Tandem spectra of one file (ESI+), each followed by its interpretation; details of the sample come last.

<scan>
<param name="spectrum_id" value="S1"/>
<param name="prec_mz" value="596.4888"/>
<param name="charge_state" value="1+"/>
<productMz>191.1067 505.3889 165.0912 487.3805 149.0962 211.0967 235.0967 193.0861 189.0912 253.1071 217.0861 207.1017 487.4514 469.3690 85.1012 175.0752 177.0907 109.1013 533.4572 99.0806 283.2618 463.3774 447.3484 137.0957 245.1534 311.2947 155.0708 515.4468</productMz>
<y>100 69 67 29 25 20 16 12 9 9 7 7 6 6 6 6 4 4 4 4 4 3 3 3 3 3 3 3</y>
<ann>"C12H15O2+" "" "C10H13O2+" "" "C10H13O+" "C11H15O4+" "C13H15O4+" "C11H13O3+" "C12H13O2+" "C13H17O5+" "C13H13O3+" "C12H15O3+" "C33H59O2+" "" "C6H13+" "C11H11O2+" "C11H13O2+" "C8H13+" "" "" "" "" "" "" "" "" "" ""</ann>
</scan>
C35H66NO6+; most likely C35H62O6 as [M+NH4]+. No structure assigned. RT = 6.7 min.
Chance of each structure for C35H62O6 [M+NH4]+: 0.28 CCCCCCCCCCCCCCCCCCOC(=O)CC1OC2OC3(C)CCC4C(C)CCC(C1C)C24OO3 | 0.06 CCCCCCCCCOc1c(O)c(OC(=O)O)c(CCCCC)c(CCCCC)c1OCCCCCCCCC | 0.66 not listed

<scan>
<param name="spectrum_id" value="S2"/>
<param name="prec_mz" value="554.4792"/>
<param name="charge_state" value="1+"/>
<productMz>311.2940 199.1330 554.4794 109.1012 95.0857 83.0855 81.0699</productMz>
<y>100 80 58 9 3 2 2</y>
<ann>"C20H39O2+" "C11H19O3+" "C33H64NO5+ precursor" "C8H13+" "" "" ""</ann>
</scan>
Best ion formula, uncertain: C33H64NO5+. This ion alone may not settle the call. RT = 6.7 min

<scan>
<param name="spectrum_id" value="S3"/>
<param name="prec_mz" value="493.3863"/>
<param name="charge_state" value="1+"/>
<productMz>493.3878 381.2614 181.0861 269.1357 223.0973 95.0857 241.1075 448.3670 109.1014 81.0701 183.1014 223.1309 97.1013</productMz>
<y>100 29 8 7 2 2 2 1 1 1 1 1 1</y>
<ann>"C28H54NaO5+ precursor" "C20H38NaO5+" "C10H13O3+" "C12H22NaO5+" "" "C7H11+" "" "" "" "" "" "" ""</ann>
</scan>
C28H54NaO5+; most likely C28H54O5 as [M+Na]+. No structure assigned. RT = 6.8 min

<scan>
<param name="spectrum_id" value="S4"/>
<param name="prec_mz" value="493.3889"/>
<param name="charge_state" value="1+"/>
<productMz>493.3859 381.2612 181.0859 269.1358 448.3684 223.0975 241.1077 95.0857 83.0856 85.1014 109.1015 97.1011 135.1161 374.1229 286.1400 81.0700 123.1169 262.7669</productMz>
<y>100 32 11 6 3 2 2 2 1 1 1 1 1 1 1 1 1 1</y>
<ann>"C28H54NaO5+ precursor" "C20H38NaO5+" "C10H13O3+" "C12H22NaO5+" "" "" "" "C7H11+" "" "" "" "" "" "" "" "" "" ""</ann>
</scan>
C28H54NaO5+; most likely C28H54O5 as [M+Na]+. No structure assigned. RT = 6.8 min

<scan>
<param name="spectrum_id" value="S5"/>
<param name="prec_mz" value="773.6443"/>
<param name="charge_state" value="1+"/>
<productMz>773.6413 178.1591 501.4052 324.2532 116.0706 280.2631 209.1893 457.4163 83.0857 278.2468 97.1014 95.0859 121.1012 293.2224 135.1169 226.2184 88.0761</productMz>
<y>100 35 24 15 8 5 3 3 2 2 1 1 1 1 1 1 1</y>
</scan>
Small ions: 116.0706 C5H10NO2+, 83.0857 C6H11+. RT = 6.8 min

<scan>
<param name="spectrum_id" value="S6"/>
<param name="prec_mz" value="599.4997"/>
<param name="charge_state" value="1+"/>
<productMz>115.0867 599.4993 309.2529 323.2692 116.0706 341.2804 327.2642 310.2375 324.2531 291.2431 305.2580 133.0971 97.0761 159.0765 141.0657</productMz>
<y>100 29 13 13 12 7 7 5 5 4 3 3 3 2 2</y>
<ann>"C5H11N2O+" "C34H67N2O6+ precursor" "C18H33N2O2+" "C19H35N2O2+" "C5H10NO2+" "C19H37N2O3+" "C18H35N2O3+" "C18H32NO3+" "C19H34NO3+" "" "" "" "" "" ""</ann>
</scan>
C34H67N2O6+; most likely C34H66N2O6 as [M+H]+. No structure assigned. Class: Carboxylic acids and derivatives. RT = 6.9 min

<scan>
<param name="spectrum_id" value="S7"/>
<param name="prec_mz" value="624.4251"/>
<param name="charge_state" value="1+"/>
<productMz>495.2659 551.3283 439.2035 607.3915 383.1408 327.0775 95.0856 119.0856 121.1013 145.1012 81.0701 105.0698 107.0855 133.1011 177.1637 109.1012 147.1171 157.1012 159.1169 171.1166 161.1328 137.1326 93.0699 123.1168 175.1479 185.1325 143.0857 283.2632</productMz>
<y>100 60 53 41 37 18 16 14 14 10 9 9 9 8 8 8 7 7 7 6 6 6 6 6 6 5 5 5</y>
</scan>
Small ions: 171.1166 C13H15+, 161.1328 C12H17+, 159.1169 C12H15+, 157.1012 C12H13+, 147.1171 C11H15+, 145.1012 C11H13+, 143.0857 C11H11+, 137.1326 C10H17+, 133.1011 C10H13+, 123.1168 C9H15+, 121.1013 C9H13+, 119.0856 C9H11+, 109.1012 C8H13+, 107.0855 C8H11+, 105.0698 C8H9+, 95.0856 C7H11+, 93.0699 C7H9+, 81.0701 C6H9+. RT = 6.9 min

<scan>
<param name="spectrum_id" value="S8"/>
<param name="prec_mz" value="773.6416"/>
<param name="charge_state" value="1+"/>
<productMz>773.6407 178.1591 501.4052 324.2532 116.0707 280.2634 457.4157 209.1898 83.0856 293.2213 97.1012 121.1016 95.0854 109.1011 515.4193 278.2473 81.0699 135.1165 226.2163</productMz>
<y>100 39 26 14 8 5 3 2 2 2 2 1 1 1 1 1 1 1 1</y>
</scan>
Small ions: 116.0707 C5H10NO2+, 83.0856 C6H11+. RT = 6.9 min

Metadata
Organism or sample type: Amycolatopsis
MS platform: Q-Exactive
Preparation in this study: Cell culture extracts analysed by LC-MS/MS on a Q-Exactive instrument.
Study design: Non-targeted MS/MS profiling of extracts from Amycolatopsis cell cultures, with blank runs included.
Material: cell culture extract
Method: Q-Exactive LC-MS/MS
Study: Amycolatopsis Extracts
